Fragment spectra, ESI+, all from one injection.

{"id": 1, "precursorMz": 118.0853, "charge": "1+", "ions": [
  {"mz": 55.9340, "intensity": 126},
  {"mz": 57.0547, "intensity": 234},
  {"mz": 58.0658, "intensity": 999, "label": "C3H8N+"},
  {"mz": 60.9849, "intensity": 119}
]}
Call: Tentative composition C5H12NO2+. Retention 0.1 min.

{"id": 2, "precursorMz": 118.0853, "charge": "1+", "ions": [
  {"mz": 50.0177, "intensity": 302},
  {"mz": 51.0228, "intensity": 314, "label": "C4H3+"},
  {"mz": 51.9377, "intensity": 159},
  {"mz": 55.9322, "intensity": 282},
  {"mz": 58.0665, "intensity": 999, "label": "C3H8N+"},
  {"mz": 72.9397, "intensity": 66}
]}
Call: Ion formula C5H12NO2+; adduct and structure open. A better scan would help confirm this. Retention 0.1 min.

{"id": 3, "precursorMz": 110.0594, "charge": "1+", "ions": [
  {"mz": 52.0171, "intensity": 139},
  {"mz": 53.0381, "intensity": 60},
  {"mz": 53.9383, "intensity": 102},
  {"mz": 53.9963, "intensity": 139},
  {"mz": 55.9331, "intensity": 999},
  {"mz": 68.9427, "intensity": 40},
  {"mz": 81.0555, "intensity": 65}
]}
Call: Tentative composition C6H8NO+. Some main peaks are unassigned, so the spectrum may be mixed. Retention 0.5 min.

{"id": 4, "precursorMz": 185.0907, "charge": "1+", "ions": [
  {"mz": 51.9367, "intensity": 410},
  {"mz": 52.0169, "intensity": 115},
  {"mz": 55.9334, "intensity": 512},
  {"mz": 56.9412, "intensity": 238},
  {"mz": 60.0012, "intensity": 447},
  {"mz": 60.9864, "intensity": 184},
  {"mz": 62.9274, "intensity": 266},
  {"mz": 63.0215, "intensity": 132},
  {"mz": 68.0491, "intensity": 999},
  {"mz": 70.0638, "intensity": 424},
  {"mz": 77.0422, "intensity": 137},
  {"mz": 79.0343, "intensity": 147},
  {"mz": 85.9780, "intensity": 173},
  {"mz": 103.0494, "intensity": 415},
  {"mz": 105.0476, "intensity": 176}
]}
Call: Tentative composition C8H13N2O3+. A better scan would help confirm this. Some main peaks are unassigned, so the spectrum may be mixed. Retention 0.5 min.

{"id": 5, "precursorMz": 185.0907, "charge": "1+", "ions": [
  {"mz": 51.0229, "intensity": 166, "label": "C4H3+"},
  {"mz": 55.9334, "intensity": 247},
  {"mz": 56.9423, "intensity": 78},
  {"mz": 58.0312, "intensity": 163},
  {"mz": 65.0388, "intensity": 187, "label": "C5H5+"},
  {"mz": 67.0419, "intensity": 236},
  {"mz": 68.0497, "intensity": 999, "label": "C4H6N+"},
  {"mz": 69.0504, "intensity": 81},
  {"mz": 72.9341, "intensity": 77},
  {"mz": 75.0206, "intensity": 289},
  {"mz": 78.0354, "intensity": 107},
  {"mz": 86.0384, "intensity": 103},
  {"mz": 89.0374, "intensity": 100, "label": "C7H5+"},
  {"mz": 92.0470, "intensity": 87},
  {"mz": 95.0568, "intensity": 48},
  {"mz": 96.0641, "intensity": 70},
  {"mz": 103.0072, "intensity": 155}
]}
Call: Likely formula C8H12N2O3 ([M+H]+, ion C8H13N2O3+). A better scan would help confirm this. Retention 0.5 min.

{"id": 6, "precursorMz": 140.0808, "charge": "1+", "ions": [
  {"mz": 51.0219, "intensity": 700, "label": "C4H3+"},
  {"mz": 54.0325, "intensity": 999, "label": "C3H4N+"},
  {"mz": 55.0398, "intensity": 598},
  {"mz": 63.0184, "intensity": 185},
  {"mz": 123.9081, "intensity": 50}
]}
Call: Likely formula C6H9N3O ([M+H]+, ion C6H10N3O+). Retention 0.5 min.
Chance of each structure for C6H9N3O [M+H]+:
CNN=Cc1ccc(N)o1 (in silico) 0.07
N-methoxy-1-(5-methyl-1H-imidazol-4-yl)methanimine, CON=Cc1nc[nH]c1C 0.05
other 0.88

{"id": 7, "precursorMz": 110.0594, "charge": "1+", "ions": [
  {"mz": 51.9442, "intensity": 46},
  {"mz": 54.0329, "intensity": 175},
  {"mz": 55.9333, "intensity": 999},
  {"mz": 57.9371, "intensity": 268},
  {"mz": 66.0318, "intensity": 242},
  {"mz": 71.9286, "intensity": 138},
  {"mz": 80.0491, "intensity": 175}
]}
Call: Likely formula C6H7NO ([M+H]+, ion C6H8NO+). Some main peaks are unassigned, so the spectrum may be mixed. Retention 0.6 min.

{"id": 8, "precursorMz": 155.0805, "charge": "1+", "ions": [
  {"mz": 54.0351, "intensity": 87, "label": "C3H4N+"},
  {"mz": 58.0282, "intensity": 65, "label": "C2H4NO+"},
  {"mz": 66.0317, "intensity": 298},
  {"mz": 70.0648, "intensity": 999, "label": "C4H8N+"},
  {"mz": 71.0661, "intensity": 231}
]}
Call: Likely formula C7H10N2O2 ([M+H]+, ion C7H11N2O2+). Retention 0.6 min.
Chance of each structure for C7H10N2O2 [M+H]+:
Cyclo-prolylglycine, O=C1NCC(=O)N2CCCC12 0.20
cyanomethyl pyrrolidine-2-carboxylate, N#CCOC(=O)C1CCCN1 0.05
other 0.75

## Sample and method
Species: Antarctic bacteria
MS platform: Agilent QTOF
Study: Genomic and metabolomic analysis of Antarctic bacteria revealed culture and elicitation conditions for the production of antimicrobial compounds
